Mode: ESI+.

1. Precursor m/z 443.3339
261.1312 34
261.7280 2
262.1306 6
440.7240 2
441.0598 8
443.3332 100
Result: Ion formula probably C23H48NaO6+. A better scan would help confirm this. RT 373 s.
Structure candidates for C23H48O6 [M+Na]+, most likely first: 2-[2-[2-[2-(2-tridecoxyethoxy)ethoxy]ethoxy]ethoxy]ethanol, CCCCCCCCCCCCCOCCOCCOCCOCCOCCO, p=17%; CC(C)CCCCCCCCCCOCCOCCOCCOCCOCCO, p=3%; not listed, p=80%
Annotated peaks: 261.1312 = C10H22NaO6+; 443.3332 = precursor

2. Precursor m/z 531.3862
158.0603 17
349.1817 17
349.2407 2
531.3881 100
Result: Ion formula probably C27H56NaO8+. Another ion of the same compound would help confirm this. RT 427 s.

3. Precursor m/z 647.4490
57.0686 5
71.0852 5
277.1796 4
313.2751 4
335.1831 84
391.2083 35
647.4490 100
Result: C36H64NaO8+; most likely C36H64O8 as [M+Na]+. No structure assigned. RT 368 s.
Annotated peaks: 57.0686 = C4H9+; 71.0852 = C5H11+; 277.1796 = C17H25O3+; 313.2751 = C19H37O3+; 391.2083 = C20H32NaO6+; 647.4490 = precursor

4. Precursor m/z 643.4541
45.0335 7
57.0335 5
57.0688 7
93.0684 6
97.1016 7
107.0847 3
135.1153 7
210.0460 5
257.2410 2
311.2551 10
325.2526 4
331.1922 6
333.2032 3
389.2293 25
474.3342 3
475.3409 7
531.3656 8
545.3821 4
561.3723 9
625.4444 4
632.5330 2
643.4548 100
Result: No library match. Formula candidates: C37H64NaO7+ (92% of fragment height). Neutral losses: H2O to 625.4444. By mass alone: 107.0847 C8H11+, 97.1016 C7H13+, 57.0688 C4H9+, 57.0335 C3H5O+, 45.0335 C2H5O+. RT 379 s.

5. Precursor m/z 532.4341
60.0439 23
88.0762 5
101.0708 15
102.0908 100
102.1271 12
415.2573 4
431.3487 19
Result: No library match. No formula scored well. By mass alone: 102.1271 C6H16N+, 101.0708 C4H9N2O+, 88.0762 C4H10NO+, 60.0439 C2H6NO+. RT 422 s.

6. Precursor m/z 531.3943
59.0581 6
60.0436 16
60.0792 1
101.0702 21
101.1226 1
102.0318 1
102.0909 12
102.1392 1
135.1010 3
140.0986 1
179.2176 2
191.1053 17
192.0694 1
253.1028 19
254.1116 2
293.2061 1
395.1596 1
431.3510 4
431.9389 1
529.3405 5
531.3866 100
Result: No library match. No formula scored well. By mass alone: 135.1010 C6H15O3+, 101.0702 C4H9N2O+, 60.0436 C2H6NO+. RT 423 s.

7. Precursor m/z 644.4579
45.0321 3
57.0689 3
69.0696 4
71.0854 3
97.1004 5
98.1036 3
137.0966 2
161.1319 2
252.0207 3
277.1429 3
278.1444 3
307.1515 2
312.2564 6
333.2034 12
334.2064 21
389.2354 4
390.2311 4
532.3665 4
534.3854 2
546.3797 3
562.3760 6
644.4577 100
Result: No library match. No formula scored well. By mass alone: 161.1319 C12H17+, 137.0966 C9H13O+, 97.1004 C7H13+, 71.0854 C5H11+, 69.0696 C5H9+, 57.0689 C4H9+. RT 376 s.

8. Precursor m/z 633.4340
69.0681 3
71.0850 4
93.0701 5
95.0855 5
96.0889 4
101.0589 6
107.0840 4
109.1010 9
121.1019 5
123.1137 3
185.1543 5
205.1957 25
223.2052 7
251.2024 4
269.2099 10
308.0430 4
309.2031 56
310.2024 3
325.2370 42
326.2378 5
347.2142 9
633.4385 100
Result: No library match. No formula scored well. By mass alone: 121.1019 C9H13+, 109.1010 C8H13+, 95.0855 C7H11+, 93.0701 C7H9+, 71.0850 C5H11+. RT 394 s.

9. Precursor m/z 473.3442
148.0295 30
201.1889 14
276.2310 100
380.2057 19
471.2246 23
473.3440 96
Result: Ion formula probably C24H50NaO7+. A better scan would help confirm this. RT 413 s.

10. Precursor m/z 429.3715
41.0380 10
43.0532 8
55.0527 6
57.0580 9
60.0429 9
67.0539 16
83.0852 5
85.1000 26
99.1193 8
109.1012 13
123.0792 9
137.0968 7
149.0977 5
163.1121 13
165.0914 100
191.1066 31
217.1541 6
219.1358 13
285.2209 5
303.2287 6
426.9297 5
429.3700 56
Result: C29H49O2+; most likely C29H48O2 as [M+H]+. No structure assigned. RT 417 s.
Structure candidates for C29H48O2 [M+H]+, most likely first: CC(=CCCC(C)CCCC1(C)CCc2c(C)c(O)c(C)c(C)c2O1)CCCC(C)C, p=27%; not listed, p=73%
Annotated peaks: 41.0380 = C3H5+; 43.0532 = C3H7+; 67.0539 = C5H7+; 83.0852 = C6H11+; 85.1000 = C6H13+; 109.1012 = C8H13+; 123.0792 = C8H11O+; 137.0968 = C9H13O+; 163.1121 = C11H15O+; 165.0914 = C10H13O2+; 191.1066 = C12H15O2+; 219.1358 = C14H19O2+; 285.2209 = C20H29O+; 303.2287 = C20H31O2+; 429.3700 = precursor

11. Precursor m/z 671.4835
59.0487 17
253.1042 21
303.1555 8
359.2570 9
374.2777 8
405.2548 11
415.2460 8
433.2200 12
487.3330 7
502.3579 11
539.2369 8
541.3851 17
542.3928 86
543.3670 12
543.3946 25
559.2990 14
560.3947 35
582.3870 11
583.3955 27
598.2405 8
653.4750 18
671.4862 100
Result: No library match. No formula scored well. Neutral losses: H2O to 653.4750. By mass alone: 59.0487 C3H7O+. RT 400 s.

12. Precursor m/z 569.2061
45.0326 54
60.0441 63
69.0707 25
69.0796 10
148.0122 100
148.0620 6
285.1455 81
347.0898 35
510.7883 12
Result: [M+H]+ of C30H33ClN2O7; best candidate, uncertain: CCC(=O)c1ccc(Cl)cc1-c1cc(=O)n(C(CCOC(C)(C)C)C(=O)Nc2ccc(C(=O)O)cc2)cc1OC. A better scan would help confirm this. RT 372 s.
Structure candidates for C30H33ClN2O7 [M+H]+, most likely first: CCC(=O)c1ccc(Cl)cc1-c1cc(=O)n(C(CCOC(C)(C)C)C(=O)Nc2ccc(C(=O)O)cc2)cc1OC, p=64%; not listed, p=36%
Annotated peaks: 45.0326 = C2H5O+; 60.0441 = C2H6NO+; 69.0707 = C5H9+

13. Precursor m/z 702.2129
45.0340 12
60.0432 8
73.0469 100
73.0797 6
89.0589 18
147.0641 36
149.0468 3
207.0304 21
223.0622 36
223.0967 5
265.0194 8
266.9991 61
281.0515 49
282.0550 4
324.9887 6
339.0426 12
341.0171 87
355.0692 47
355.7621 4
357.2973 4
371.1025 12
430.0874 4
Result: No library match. No formula scored well. By mass alone: 89.0589 C4H9O2+, 60.0432 C2H6NO+, 45.0340 C2H5O+. RT 393 s.

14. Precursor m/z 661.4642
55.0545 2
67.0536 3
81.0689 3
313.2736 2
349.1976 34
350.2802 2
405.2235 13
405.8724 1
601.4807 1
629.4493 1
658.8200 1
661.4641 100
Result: C37H66NaO8+; most likely C37H66O8 as [M+Na]+. No structure assigned. RT 399 s.
Structure candidates for C37H66O8 [M+Na]+, most likely first: CCCCCCCCCCCCCCCC(=O)OCC(O)COC(=O)CC=CCC1C(O)CC(O)C1C=CC(O)CCCCC, p=13%; CCCCCC(O)C=CC1C(O)CC(O)C1CC=CCC(=O)OCC(O)COC(=O)CCCCCCCCCCCCC(C)C, p=6%; CCCCCCCCCCCCCCCC(=O)OC(CO)COC(=O)CC=CCC1C(O)CC(O)C1C=CC(O)CCCCC, p=4%; CCCCCCCCCCCCCCCC(=O)OCC(CO)OC(=O)CC=CCC1C(O)CC(O)C1C=CC(O)CCCCC, p=3%; not listed, p=74%
Annotated peaks: 55.0545 = C4H7+; 67.0536 = C5H7+; 81.0689 = C6H9+; 313.2736 = C19H37O3+; 405.2235 = C21H34NaO6+; 661.4641 = precursor

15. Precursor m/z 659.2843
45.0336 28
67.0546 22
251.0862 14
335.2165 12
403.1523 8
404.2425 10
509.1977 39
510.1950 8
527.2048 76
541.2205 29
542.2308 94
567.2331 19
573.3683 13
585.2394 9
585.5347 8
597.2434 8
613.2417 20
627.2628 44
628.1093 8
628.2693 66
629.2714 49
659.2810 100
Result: Ion formula probably C37H40N4NaO6+. RT 356 s.
Structure candidates for C37H40N4O6 [M+Na]+, most likely first: C=CC1=C(C)C2=CC3=NC(=C(CC(=O)OC)C4=NC(=CC5=NC(=CC1=N2)C(C)=C5CC)C(C)=C4C(=O)OC)C(CCC(=O)OC)C3C, p=19%; C=Cc1c2[nH]c(c1C)C=C1NC(=C3c4[nH]c(c(C)c4C(=O)C3C(=O)OC)C=c3[nH]c(c(C=O)c3CC)=C2)C(CCC(=O)OCC)C1C, p=19%; not listed, p=62%
Annotated peaks: 45.0336 = C2H5O+; 67.0546 = C5H7+; 251.0862 = C20H11+; 567.2331 = C34H32N4NaO3+; 585.2394 = C37H33N2O5+; 613.2417 = C35H34N4NaO5+; 629.2714 = C36H38N4NaO5+; 659.2810 = precursor

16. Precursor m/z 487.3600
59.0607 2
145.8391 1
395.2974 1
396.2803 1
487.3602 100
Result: Ion formula probably C25H52NaO7+. A better scan would help confirm this. RT 408 s.

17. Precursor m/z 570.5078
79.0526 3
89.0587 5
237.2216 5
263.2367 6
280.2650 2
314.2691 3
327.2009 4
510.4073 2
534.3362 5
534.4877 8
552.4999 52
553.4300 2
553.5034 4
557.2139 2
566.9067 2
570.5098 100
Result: A weak lead: Cer 34:1;O4, C34H67NO5, [M+H]+. RT 403 s.
Annotated peaks: 237.2216 = C16H29O+; 263.2367 = C18H31O+; 314.2691 = C18H36NO3+; 534.4877 = C34H64NO3+; 552.4999 = C34H66NO4+; 570.5098 = precursor

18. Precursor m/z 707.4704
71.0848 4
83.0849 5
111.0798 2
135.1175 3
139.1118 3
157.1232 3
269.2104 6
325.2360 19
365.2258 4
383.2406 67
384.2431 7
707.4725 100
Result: Ion formula probably C38H68NaO10+. Another ion of the same compound would help confirm this. RT 375 s.
Annotated peaks: 71.0848 = C5H11+; 83.0849 = C6H11+; 269.2104 = C16H29O3+; 365.2258 = C28H29+; 707.4725 = precursor

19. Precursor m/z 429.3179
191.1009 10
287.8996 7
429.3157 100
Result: Ion formula probably C22H46NaO6+. A better scan would help confirm this. RT 411 s.

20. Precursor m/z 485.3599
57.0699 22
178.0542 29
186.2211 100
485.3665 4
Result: Ion formula probably C29H50NaO4+. Another ion of the same compound would help confirm this. Some main peaks are unassigned, so the spectrum may be mixed. RT 381 s.

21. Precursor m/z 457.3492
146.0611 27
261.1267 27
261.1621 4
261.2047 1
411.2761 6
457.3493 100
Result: Ion formula probably C24H50NaO6+. A better scan would help confirm this. RT 395 s.

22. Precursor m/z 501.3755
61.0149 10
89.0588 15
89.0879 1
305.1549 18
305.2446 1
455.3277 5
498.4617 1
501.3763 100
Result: Ion formula probably C26H54NaO7+. RT 409 s.
Structure candidates for C26H54O7 [M+Na]+, most likely first: 3,6,9,12,15,18-Hexaoxadotriacontan-1-ol, CCCCCCCCCCCCCCOCCOCCOCCOCCOCCOCCO, p=46%; not listed, p=54%
Annotated peaks: 305.1549 = C12H26NaO7+; 501.3763 = precursor

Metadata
Organism: Thapsia garganica
Preparation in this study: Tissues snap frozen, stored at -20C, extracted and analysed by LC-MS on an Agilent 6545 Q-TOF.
Dataset: Thapsia Chemical Defense
